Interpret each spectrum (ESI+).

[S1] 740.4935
- (95.086,406) C7H11+
- (107.086,909) C8H11+
- (109.101,715) C8H13+
- (111.081,425) C7H11O+
- (123.081,505) C8H11O+
- (125.096,520) C8H13O+
- (135.080,325) C9H11O+
- (139.075,736) C8H11O2+
- (153.091,999) C9H13O2+
- (165.091,440) C10H13O2+
- (185.117,598) C10H17O3+
- (263.164,957) C16H23O3+
- (655.420,434) C39H59O8+
- (673.430,360) C39H61O9+
Result: Ion C40H70NO11+, likely [M+NH4]+ of C40H66O11; structure open. (p = 0.88). Retention 896 s.

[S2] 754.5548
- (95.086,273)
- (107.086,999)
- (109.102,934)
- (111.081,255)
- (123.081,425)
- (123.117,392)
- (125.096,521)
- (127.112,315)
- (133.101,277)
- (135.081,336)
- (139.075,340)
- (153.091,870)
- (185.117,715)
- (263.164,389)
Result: Fragments with one fitting formula: 135.081 C9H11O+, 133.101 C10H13+, 127.112 C8H15O+, 125.096 C8H13O+, 123.117 C9H15+, 123.081 C8H11O+, 111.081 C7H11O+, 109.102 C8H13+, 107.086 C8H11+, 95.086 C7H11+. Retention 882 s.

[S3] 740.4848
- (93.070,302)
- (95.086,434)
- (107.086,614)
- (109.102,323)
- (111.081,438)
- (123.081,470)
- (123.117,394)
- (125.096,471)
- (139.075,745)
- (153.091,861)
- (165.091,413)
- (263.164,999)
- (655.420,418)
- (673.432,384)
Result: Fragments with one fitting formula: 125.096 C8H13O+, 123.117 C9H15+, 123.081 C8H11O+, 111.081 C7H11O+, 109.102 C8H13+, 107.086 C8H11+, 95.086 C7H11+, 93.070 C7H9+. Formula candidates: C40H71NO9P+ (score 0.41, explains 100%); C42H66N3O8+ (score 0.12, explains 100%). Retention 884 s.

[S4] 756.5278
- (93.070,180) C7H9+
- (95.086,201) C7H11+
- (107.086,999) C8H11+
- (123.081,389) C8H11O+
- (125.096,834) C8H13O+
- (135.081,275) C9H11O+
- (149.096,462) C10H13O+
- (153.091,618) C9H13O2+
- (167.107,382) C10H15O2+
- (185.117,669) C10H17O3+
- (265.180,172) C16H25O3+
- (279.159,200) C16H23O4+
- (671.451,364)
- (689.457,184)
Result: Ion C41H74NO11+, likely [M+NH4]+ of C41H70O11; structure open. (p = 1.00). Retention 890 s.
Possible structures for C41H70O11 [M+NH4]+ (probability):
- COC1CC(CC2CCC(C)C(C(C)C(=O)O)O2)OC2(OC(C)(C3CCC(C)(C4OC(C5OC(CO)(OC)C(C)CC5C)CC4C)O3)CC2C)C1C 0.08
- COCC1(O)OC(C2CC(C)C(C3(C)CCC(C4(C)CC(C)C5(OC(CC6CCC(C)C(C(C)C(=O)O)O6)CC(OC)C5C)O4)O3)O2)C(C)CC1C 0.04
- COC(=O)C(C)C1OC(CC2CC(OC)C(C)C3(O2)OC(C)(C2CCC(C)(C4OC(C5OC(O)(CO)C(C)CC5C)CC4C)O2)CC3C)CCC1C (in silico) 0.04
- COC1CC(CC(O)CCC(C)C=C(C)C(=O)O)OC2(OC(C)(C3CCC(C)(C4OC(C5OC(OC)(OC)C(C)CC5C)CC4C)O3)CC2C)C1C 0.04
- not listed 0.80

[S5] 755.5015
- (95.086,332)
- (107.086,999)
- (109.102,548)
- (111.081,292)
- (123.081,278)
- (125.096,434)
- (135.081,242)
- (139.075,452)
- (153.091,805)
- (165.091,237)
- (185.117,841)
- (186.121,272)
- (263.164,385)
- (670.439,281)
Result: Fragments with one fitting formula: 135.081 C9H11O+, 125.096 C8H13O+, 123.081 C8H11O+, 111.081 C7H11O+, 109.102 C8H13+, 107.086 C8H11+, 95.086 C7H11+. Retention 900 s.

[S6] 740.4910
- (93.070,266) C7H9+
- (95.086,385) C7H11+
- (107.086,508) C8H11+
- (109.101,302) C8H13+
- (111.081,431) C7H11O+
- (123.081,409) C8H11O+
- (125.096,405) C8H13O+
- (135.080,253) C9H11O+
- (139.075,858) C8H11O2+
- (153.091,782) C9H13O2+
- (165.091,422) C10H13O2+
- (263.164,999) C16H23O3+
- (655.420,376) C39H59O8+
- (673.430,348) C39H61O9+
Result: Ion C40H70NO11+, likely [M+NH4]+ of C40H66O11; structure open. (p = 0.89). Retention 898 s.

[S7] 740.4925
- (93.070,275) C7H9+
- (95.086,406) C7H11+
- (107.086,518) C8H11+
- (109.101,269) C8H13+
- (111.081,423) C7H11O+
- (123.081,471) C8H11O+
- (125.096,370) C8H13O+
- (139.075,890) C8H11O2+
- (153.091,781) C9H13O2+
- (165.091,468) C10H13O2+
- (171.101,258) C9H15O3+
- (263.164,999) C16H23O3+
- (655.420,384) C39H59O8+
- (673.430,355) C39H61O9+
Result: Ion C40H70NO11+, likely [M+NH4]+ of C40H66O11; structure open. (p = 0.89). Retention 900 s.

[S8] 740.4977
- (93.070,300) C7H9+
- (95.086,358) C7H11+
- (107.086,970) C8H11+
- (109.101,770) C8H13+
- (111.081,403) C7H11O+
- (123.081,461) C8H11O+
- (125.096,504) C8H13O+
- (135.080,307) C9H11O+
- (139.075,638) C8H11O2+
- (153.091,999) C9H13O2+
- (165.091,342) C10H13O2+
- (185.117,702) C10H17O3+
- (263.164,738) C16H23O3+
- (655.420,290) C39H59O8+
Result: Ion C40H70NO11+, likely [M+NH4]+ of C40H66O11; structure open. (p = 0.87). Retention 895 s.

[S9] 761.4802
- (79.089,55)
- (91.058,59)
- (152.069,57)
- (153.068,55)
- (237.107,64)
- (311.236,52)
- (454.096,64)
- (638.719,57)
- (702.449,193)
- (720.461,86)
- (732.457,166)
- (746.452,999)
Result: Tentative composition C41H70NaO11+. This scan alone may not settle the call. Retention 903 s.

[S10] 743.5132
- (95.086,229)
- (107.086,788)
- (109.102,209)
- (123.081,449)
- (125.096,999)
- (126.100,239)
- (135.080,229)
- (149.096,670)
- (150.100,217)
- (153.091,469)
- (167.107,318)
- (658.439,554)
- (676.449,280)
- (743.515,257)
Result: Tentative composition C40H72NO11+. The selected precursor is its M+1 isotope peak. (p = 0.55). Retention 897 s.

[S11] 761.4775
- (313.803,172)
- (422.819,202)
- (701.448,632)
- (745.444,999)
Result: Tentative composition C41H70NaO11+. This ion alone may not settle the call. Some main peaks are unassigned, so the spectrum may be mixed. Retention 879 s.

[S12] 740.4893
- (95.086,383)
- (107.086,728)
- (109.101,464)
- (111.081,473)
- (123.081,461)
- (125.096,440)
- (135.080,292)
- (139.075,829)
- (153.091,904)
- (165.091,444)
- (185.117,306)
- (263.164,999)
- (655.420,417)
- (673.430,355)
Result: Fragments with one fitting formula: 135.080 C9H11O+, 125.096 C8H13O+, 123.081 C8H11O+, 111.081 C7H11O+, 109.101 C8H13+, 107.086 C8H11+, 95.086 C7H11+. Formula candidates: C47H66NO6+ (score 0.37, explains 90%). Retention 897 s.

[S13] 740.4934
- (95.086,338) C7H11+
- (107.086,981) C8H11+
- (109.101,813) C8H13+
- (111.081,403) C7H11O+
- (123.081,444) C8H11O+
- (125.096,495) C8H13O+
- (127.112,282) C8H15O+
- (135.080,304) C9H11O+
- (139.075,581) C8H11O2+
- (153.091,999) C9H13O2+
- (165.091,307) C10H13O2+
- (185.117,794) C10H17O3+
- (263.164,724) C16H23O3+
- (655.420,293) C39H59O8+
Result: Ion C40H70NO11+, likely [M+NH4]+ of C40H66O11; structure open. (p = 0.87). Retention 894 s.

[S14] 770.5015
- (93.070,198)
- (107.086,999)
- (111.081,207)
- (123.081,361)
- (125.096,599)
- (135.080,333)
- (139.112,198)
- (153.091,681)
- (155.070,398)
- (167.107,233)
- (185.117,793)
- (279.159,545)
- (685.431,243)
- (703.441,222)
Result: Fragments with one fitting formula: 155.070 C8H11O3+, 139.112 C9H15O+, 135.080 C9H11O+, 125.096 C8H13O+, 123.081 C8H11O+, 111.081 C7H11O+, 107.086 C8H11+, 93.070 C7H9+. Retention 887 s.

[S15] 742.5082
- (95.086,250) C7H11+
- (107.086,788) C8H11+
- (109.101,228) C8H13+
- (123.081,437) C8H11O+
- (125.096,999) C8H13O+
- (135.081,214) C9H11O+
- (149.096,791) C10H13O+
- (153.091,517) C9H13O2+
- (167.107,338) C10H15O2+
- (171.102,237) C9H15O3+
- (265.180,210) C16H25O3+
- (657.436,518) C39H61O8+
- (675.446,268) C39H63O9+
- (742.509,236) C40H72NO11+ precursor
Result: Tentatively Nigericin, COC1CC(CC2CCC(C)C(C(C)C(=O)O)O2)OC2(OC(C)(C3CCC(C)(C4OC(C5OC(O)(CO)C(C)CC5C)CC4C)O3)CC2C)C1C (C40H68O11, [M+NH4]+). (p = 0.53). Retention 882 s.
Possible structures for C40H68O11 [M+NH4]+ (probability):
- Nigericin, COC1CC(CC2CCC(C)C(C(C)C(=O)O)O2)OC2(OC(C)(C3CCC(C)(C4OC(C5OC(O)(CO)C(C)CC5C)CC4C)O3)CC2C)C1C 0.53
- Abierixin, COC1CC(CC(O)CCC(C)C=C(C)C(=O)O)OC2(OC(C)(C3CCC(C)(C4OC(C5OC(O)(CO)C(C)CC5C)CC4C)O3)CC2C)C1C 0.12
- CC1CC(C)C(O)(CO)OC1C1CC(C)C(C2(C)CCC(C3(C)CC(C)C4(OC(CC5CCC(C)C(C(C)C(=O)O)O5)CC(CO)C4C)O3)O2)O1 0.04
- not listed 0.31

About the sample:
Acquired on: Q Exactive
Medium: MYM
Extract: methanol
Run type: medium control
Data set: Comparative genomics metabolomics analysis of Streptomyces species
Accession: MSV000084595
